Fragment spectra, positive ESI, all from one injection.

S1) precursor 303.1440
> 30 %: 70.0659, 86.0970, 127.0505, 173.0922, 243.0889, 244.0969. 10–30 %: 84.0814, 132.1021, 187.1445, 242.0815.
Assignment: Small ions: 173.0922 C7H13N2O3+, 132.1021 C6H14NO2+, 127.0505 C5H7N2O2+, 86.0970 C5H12N+, 84.0814 C5H10N+, 70.0659 C4H8N+. Commonly read as 86.0970 (leucine or isoleucine immonium), 84.0814 (lysine or pipecolate immonium), 70.0659 (proline immonium), though other structures fit. RT = 219 s

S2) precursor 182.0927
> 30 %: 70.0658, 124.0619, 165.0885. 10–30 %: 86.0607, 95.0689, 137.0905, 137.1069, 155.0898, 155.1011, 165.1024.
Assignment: Best ion formula, uncertain: C8H12N3O2+. A better scan would help confirm this. RT = 221 s

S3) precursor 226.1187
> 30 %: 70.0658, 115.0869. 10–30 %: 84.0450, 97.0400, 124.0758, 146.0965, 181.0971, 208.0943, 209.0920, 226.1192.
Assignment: Likely formula C10H15N3O3 ([M+H]+, ion C10H16N3O3+). Class: Carboxylic acids and derivatives. A better scan would help confirm this. RT = 223 s.
Chance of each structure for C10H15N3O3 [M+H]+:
- NC(=O)CCC1NC(=O)C2CCCN2C1=O (in silico), p=0.18
- NC(=O)C1CCC(=O)N2CCCC2C(=O)N1, p=0.04
- NC(=O)C1CCCN1C(=O)C1CCC(=O)N1, p=0.03
- not listed, p=0.75
Peaks:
- 70.0658: C4H8N+
- 84.0450: C4H6NO+
- 97.0400: C4H5N2O+
- 115.0869: C5H11N2O+
- 124.0758: C7H10NO+
- 181.0971: C9H13N2O2+ (CH3NO lost)
- 209.0920: C10H13N2O3+ (NH3 lost)
- 226.1192: precursor

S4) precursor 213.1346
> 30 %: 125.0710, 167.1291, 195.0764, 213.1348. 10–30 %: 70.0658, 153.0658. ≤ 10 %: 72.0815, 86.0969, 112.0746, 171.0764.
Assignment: Best ion formula, uncertain: C9H17N4O2+. RT = 228 s.
Peaks:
- 70.0658: C4H8N+
- 125.0710: C6H9N2O+ (C3H8N2O lost)
- 153.0658: C7H9N2O2+ (C2H8N2 lost)
- 167.1291: C8H15N4+ (CH2O2 lost)
- 213.1348: precursor

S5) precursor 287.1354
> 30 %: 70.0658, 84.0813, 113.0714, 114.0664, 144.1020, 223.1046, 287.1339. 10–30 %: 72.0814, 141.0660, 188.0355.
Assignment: Best ion formula, uncertain: C11H19N4O5+. This spectrum alone may not be enough to confirm it. RT = 232 s.
Peaks:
- 70.0658: C4H8N+
- 72.0814: C4H10N+
- 84.0813: C5H10N+
- 113.0714: C5H9N2O+
- 114.0664: C4H8N3O+
- 141.0660: C6H9N2O2+
- 144.1020: C7H14NO2+
- 223.1046: C6H15N4O5+ (C5H4 lost)
- 287.1339: precursor

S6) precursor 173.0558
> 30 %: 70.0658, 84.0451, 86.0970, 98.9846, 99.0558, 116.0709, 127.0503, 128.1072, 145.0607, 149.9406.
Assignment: Composition C6H9N2O4+; not identified further. RT = 234 s

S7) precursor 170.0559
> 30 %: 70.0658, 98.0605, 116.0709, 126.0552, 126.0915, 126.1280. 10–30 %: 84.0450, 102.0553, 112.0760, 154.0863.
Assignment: Best ion formula, uncertain: C6H8N3O3+. Some main peaks are unassigned, so the spectrum may be mixed. RT = 234 s

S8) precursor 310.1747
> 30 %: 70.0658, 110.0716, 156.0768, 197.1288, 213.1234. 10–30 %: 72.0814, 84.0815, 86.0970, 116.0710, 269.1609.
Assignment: Small ions: 156.0768 C6H10N3O2+, 116.0710 C5H10NO2+, 110.0716 C5H8N3+, 86.0970 C5H12N+, 84.0815 C5H10N+, 72.0814 C4H10N+, 70.0658 C4H8N+. Commonly read as 110.0716 (histidine immonium), 86.0970 (leucine or isoleucine immonium), 84.0815 (lysine or pipecolate immonium), though other structures fit. RT = 236 s

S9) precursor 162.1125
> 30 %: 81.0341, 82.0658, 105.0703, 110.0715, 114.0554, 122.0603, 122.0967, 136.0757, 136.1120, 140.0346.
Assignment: Best ion formula, uncertain: C7H16NO3+. Some main peaks are unassigned, so the spectrum may be mixed. RT = 238 s

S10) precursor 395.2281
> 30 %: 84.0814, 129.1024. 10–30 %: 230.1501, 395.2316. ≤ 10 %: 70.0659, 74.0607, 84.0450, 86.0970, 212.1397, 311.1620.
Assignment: [M+H]+ of C19H30N4O5; a weak lead is Lys-Thr-Phe, CC(O)C(NC(=O)C(N)CCCCN)C(=O)NC(Cc1ccccc1)C(=O)O or something close to it. Class: Polypeptides. RT = 247 s.
Chance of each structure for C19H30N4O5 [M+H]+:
- Lys-Thr-Phe, CC(O)C(NC(=O)C(N)CCCCN)C(=O)NC(Cc1ccccc1)C(=O)O, p=0.32
- not listed, p=0.68
Peaks:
- 70.0659: C4H8N+
- 74.0607: C3H8NO+
- 84.0450: C4H6NO+
- 84.0814: C5H10N+
- 86.0970: C5H12N+
- 129.1024: C6H13N2O+
- 212.1397: C10H18N3O2+
- 230.1501: C10H20N3O3+
- 311.1620: C15H23N2O5+ (C4H8N2 lost)
- 395.2316: precursor

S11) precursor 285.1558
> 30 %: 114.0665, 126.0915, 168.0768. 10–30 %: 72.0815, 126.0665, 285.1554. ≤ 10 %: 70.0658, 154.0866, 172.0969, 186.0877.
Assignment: Likely formula C12H20N4O4 ([M+H]+, ion C12H21N4O4+). Class: Carboxylic acids and derivatives. RT = 257 s.
Peaks:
- 72.0815: C4H10N+
- 114.0665: C4H8N3O+
- 126.0665: C5H8N3O+
- 126.0915: C7H12NO+
- 168.0768: C7H10N3O2+
- 172.0969: C8H14NO3+
- 285.1554: precursor

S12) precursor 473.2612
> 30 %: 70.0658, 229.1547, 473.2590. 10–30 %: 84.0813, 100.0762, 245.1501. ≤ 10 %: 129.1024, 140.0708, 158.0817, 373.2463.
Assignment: Small ions: 140.0708 C7H10NO2+, 129.1024 C6H13N2O+, 100.0762 C5H10NO+, 84.0813 C5H10N+, 70.0658 C4H8N+. Commonly read as 70.0658 (proline immonium), though other structures fit. RT = 259 s

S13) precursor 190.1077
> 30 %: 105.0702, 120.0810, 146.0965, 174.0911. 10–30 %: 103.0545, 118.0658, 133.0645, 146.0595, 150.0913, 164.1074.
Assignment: Best ion formula, uncertain: C8H16NO4+. Some main peaks are unassigned, so the spectrum may be mixed. RT = 263 s

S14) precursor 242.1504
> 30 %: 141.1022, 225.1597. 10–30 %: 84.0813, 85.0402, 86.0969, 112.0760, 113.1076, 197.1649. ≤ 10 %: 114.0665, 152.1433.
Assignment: Mass differences fit C5H7NO3 to 113.1076. Small ions: 152.1433 C10H18N+, 141.1022 C7H13N2O+, 114.0665 C4H8N3O+, 113.1076 C6H13N2+, 112.0760 C6H10NO+, 86.0969 C5H12N+, 85.0402 C3H5N2O+, 84.0813 C5H10N+. Commonly read as 86.0969 (leucine or isoleucine immonium), 84.0813 (lysine or pipecolate immonium), though other structures fit. RT = 270 s

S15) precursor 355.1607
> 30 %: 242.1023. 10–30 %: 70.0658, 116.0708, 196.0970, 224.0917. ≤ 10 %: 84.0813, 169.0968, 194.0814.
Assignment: Best ion formula, uncertain: C15H23N4O6+. RT = 271 s.
Peaks:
- 70.0658: C4H8N+
- 116.0708: C5H10NO2+
- 169.0968: C8H13N2O2+
- 194.0814: C10H12NO3+
- 196.0970: C10H14NO3+
- 224.0917: C11H14NO4+
- 242.1023: C11H16NO5+

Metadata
Instrument: Q Exactive
Extract: methanol
Run type: medium control
Medium: SY
Data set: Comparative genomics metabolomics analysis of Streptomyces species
